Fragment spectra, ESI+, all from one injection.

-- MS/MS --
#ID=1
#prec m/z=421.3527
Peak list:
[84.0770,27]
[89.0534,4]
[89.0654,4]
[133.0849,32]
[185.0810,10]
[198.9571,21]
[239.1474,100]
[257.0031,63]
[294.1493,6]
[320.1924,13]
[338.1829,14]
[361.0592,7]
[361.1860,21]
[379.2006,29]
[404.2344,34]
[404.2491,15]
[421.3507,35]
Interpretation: Ion formula probably C23H49O6+. This scan alone may not settle the call. Retention 124 s.

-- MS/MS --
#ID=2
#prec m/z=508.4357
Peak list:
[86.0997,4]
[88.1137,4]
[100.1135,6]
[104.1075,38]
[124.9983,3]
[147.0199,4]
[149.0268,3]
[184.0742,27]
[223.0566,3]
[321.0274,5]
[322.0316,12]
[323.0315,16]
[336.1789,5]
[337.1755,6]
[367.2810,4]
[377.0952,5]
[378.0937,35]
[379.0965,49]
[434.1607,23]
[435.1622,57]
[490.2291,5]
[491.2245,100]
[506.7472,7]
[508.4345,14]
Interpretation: Ion formula probably C31H58NO4+. The call may need more than this one scan. Retention 119 s.

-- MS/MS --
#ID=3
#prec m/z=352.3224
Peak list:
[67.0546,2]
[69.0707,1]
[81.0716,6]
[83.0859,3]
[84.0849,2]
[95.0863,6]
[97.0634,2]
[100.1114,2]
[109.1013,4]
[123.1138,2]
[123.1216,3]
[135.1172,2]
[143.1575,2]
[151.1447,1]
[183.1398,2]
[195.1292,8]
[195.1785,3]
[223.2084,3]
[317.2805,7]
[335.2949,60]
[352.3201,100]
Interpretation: The ion is C22H42NO2+. This scan alone may not settle the call. Retention 118 s.
Peaks: m/z 352.3201 C22H42NO2+ (precursor); m/z 335.2949 C22H39O2+ (NH3 lost); m/z 109.1013 C8H13+; m/z 95.0863 C7H11+; m/z 83.0859 C6H11+

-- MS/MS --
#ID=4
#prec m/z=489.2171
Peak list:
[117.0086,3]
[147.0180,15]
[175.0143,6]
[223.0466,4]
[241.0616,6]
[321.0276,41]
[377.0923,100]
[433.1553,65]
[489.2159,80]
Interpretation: Ion formula probably C23H39O7P2+. Another ion of the same compound would help confirm this. Retention 122 s.
Peaks: m/z 489.2159 C23H39O7P2+ (precursor); m/z 433.1553 C19H31O7P2+ (C4H8 lost); m/z 377.0923 C15H23O7P2+; m/z 321.0276 C11H15O7P2+; m/z 241.0616 C11H14O4P+; m/z 175.0143 C6H8O4P+

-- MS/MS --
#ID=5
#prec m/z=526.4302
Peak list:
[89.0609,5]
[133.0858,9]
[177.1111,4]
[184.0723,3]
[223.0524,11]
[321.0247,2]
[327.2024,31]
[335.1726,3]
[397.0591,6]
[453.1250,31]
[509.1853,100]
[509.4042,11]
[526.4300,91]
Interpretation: Likely formula C27H56O8 ([M+NH4]+, ion C27H60NO8+). Retention 124 s.

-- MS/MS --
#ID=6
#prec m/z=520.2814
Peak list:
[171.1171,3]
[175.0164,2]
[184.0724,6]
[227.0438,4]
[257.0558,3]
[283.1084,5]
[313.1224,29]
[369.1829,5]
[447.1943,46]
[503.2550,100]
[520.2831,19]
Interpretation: Precursor loses NH3 to 503.2550. Formula candidates: C30H38N3O5+ (score 0.46, explains 96%); C27H42N3O5S+ (score 0.15, explains 100%). Retention 119 s.

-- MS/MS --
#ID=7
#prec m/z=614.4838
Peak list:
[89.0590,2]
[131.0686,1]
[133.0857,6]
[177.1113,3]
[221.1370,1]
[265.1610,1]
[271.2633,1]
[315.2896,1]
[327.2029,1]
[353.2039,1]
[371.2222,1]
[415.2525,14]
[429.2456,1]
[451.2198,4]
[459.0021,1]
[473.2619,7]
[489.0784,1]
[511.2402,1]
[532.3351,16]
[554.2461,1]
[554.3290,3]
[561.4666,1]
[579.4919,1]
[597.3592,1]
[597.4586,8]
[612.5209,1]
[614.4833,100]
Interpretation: Likely formula C31H64O10 ([M+NH4]+, ion C31H68NO10+). Retention 120 s.
Peaks: m/z 614.4833 C31H68NO10+ (precursor); m/z 597.4586 C31H65O10+ (NH3 lost); m/z 415.2525 C18H39O10+; m/z 327.2029 C14H31O8+; m/z 315.2896 C19H39O3+; m/z 221.1370 C10H21O5+; m/z 177.1113 C8H17O4+; m/z 133.0857 C6H13O3+; m/z 89.0590 C4H9O2+
Structure candidates for C31H64O10 [M+NH4]+, most likely first: CCCCCCCCCCCCCOCCOCCOCCOCCOCCOCCOCCOCCOCCO: 0.17; CC(C)CCCCCCCCCCOCCOCCOCCOCCOCCOCCOCCOCCOCCO: 0.07; CCCCCCCCCCCC(C)OCCOCCOCCOCCOCCOCCOCCOCCOCCO (in silico): 0.06; other: 0.70

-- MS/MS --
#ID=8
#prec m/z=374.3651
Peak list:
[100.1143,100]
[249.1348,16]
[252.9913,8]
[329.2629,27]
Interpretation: Ion formula probably C22H48NO3+. This scan alone may not settle the call. Retention 119 s.

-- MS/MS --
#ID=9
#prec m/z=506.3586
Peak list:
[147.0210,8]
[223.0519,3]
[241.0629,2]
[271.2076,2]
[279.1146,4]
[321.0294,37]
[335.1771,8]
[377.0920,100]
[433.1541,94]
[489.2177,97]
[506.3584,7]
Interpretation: Ion formula probably C26H53NO6P+. Much of the strong signal is not assigned to this ion. Retention 119 s.

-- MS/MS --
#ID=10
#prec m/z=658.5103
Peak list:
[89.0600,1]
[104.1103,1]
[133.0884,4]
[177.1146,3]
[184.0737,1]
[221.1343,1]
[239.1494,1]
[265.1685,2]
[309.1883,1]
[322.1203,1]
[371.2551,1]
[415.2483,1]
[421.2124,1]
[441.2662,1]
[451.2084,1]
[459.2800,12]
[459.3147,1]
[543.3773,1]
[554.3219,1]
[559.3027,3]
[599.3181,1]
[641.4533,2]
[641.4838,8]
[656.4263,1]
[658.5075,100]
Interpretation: Ion formula probably C33H72NO11+. Retention 118 s.
Peaks: m/z 658.5075 C33H72NO11+ (precursor); m/z 641.4838 C33H69O11+ (NH3 lost); m/z 543.3773 C26H55O11+; m/z 459.2800 C20H43O11+; m/z 265.1685 C15H23NO3+•; m/z 239.1494 C10H23O6+; m/z 177.1146 C11H15NO+•; m/z 89.0600 C4H9O2+

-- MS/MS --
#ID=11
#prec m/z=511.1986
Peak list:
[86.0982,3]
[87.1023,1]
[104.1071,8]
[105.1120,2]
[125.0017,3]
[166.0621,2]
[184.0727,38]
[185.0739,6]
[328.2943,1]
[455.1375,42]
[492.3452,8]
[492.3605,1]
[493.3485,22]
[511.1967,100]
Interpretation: Precursor loses C4H8 to 455.1375. By mass alone: 104.1071 C5H14NO+. Retention 122 s.

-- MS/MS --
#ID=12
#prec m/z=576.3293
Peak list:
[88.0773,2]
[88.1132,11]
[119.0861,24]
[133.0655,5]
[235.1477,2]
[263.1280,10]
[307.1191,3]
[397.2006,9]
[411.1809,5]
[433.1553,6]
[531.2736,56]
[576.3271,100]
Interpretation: Precursor loses C2H7N to 531.2736. By mass alone: 119.0861 C9H11+, 88.1132 C5H14N+. Formula candidates: C28H51NO9P+ (score 0.46, explains 88%). Retention 123 s.

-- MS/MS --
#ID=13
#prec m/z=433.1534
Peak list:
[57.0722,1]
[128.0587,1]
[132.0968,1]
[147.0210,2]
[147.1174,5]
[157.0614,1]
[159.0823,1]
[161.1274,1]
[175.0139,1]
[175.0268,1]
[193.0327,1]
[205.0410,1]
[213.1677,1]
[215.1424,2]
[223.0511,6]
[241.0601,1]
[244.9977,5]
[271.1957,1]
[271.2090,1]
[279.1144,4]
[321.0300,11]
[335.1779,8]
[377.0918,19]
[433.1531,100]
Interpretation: Precursor loses C4H8 to 377.0918, H3PO4 to 335.1779. By mass alone: 147.1174 C11H15+. Retention 121 s.

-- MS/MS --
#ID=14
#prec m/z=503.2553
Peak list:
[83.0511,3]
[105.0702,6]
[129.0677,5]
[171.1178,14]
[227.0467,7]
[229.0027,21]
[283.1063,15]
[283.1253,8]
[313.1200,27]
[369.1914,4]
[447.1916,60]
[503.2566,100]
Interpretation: Precursor loses C4H8 to 447.1916. By mass alone: 171.1178 C13H15+, 105.0702 C8H9+. Retention 119 s.

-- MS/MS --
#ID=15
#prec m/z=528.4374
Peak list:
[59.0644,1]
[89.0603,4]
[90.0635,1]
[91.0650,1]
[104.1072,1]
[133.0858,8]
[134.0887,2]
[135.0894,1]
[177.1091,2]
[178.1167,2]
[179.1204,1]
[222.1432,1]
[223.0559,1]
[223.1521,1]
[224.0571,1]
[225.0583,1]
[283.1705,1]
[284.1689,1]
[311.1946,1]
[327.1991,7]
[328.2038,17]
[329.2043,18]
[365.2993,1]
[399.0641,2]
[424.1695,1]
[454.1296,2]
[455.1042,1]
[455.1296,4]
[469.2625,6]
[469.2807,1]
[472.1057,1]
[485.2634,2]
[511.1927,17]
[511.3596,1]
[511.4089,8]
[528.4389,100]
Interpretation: Ion formula probably C27H60NO8+. The selected precursor is its M+2 isotope peak. Retention 122 s.

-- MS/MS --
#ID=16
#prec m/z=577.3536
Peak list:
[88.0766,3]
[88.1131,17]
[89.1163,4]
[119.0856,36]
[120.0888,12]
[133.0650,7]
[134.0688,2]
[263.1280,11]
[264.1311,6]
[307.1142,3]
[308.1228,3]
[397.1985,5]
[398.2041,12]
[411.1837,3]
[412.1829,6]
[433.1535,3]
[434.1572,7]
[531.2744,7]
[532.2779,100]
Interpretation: By mass alone: 119.0856 C9H11+, 88.1131 C5H14N+. Retention 125 s.

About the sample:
Species: Homo sapiens
Sample: treatment: rest; material: plasma; method: reversed-phase LC-MS, positive mode, QTOF; clinical group: scleroderma, high risk, borderline pulmonary pressures
Dataset: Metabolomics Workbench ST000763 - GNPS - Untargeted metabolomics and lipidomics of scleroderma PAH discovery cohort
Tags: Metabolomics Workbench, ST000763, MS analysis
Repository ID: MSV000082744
